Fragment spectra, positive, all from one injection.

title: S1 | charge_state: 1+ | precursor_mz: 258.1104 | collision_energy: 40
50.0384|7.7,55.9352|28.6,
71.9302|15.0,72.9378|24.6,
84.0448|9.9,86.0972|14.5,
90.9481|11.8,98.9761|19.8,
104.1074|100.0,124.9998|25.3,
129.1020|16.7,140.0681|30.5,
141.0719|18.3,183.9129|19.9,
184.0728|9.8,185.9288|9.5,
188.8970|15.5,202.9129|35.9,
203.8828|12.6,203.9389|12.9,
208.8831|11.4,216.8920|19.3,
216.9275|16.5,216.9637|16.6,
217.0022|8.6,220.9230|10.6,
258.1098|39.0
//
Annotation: Composition C8H21NO6P+; not identified further. Some main peaks are unassigned, so the spectrum may be mixed. The spectrum may be mixed. Retention time: 170 s.

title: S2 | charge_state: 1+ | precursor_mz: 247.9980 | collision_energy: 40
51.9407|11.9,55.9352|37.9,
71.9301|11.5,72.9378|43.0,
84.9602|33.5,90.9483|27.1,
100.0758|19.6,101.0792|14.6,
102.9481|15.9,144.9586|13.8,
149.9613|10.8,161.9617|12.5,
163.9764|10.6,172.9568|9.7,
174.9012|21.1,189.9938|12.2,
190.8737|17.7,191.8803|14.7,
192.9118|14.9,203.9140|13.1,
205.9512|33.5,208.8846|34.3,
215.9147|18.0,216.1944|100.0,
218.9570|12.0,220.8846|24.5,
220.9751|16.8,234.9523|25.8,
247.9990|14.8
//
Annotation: Likely inorganic or metal-containing ion. Confidence 0.65. The spectrum may be mixed. Retention time: 170 s.

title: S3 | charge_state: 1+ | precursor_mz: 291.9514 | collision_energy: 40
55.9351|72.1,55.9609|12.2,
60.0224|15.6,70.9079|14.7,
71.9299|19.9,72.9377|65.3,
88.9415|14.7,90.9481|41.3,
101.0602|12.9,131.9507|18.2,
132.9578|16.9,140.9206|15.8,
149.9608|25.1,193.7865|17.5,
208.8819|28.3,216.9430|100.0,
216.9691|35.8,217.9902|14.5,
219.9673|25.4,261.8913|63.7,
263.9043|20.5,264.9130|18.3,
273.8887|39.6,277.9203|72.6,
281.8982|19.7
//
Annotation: Likely inorganic or metal-containing ion. Confidence 0.65. Retention time: 170 s.

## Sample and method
Sample origin: Triticum aestivum
Acquired on: Thermo Q Exactive HF-X Orbitrap
Material: grain
Method: positive polarity, C18
Extract: 80% methanol
Strain: Zhengmai 7698
This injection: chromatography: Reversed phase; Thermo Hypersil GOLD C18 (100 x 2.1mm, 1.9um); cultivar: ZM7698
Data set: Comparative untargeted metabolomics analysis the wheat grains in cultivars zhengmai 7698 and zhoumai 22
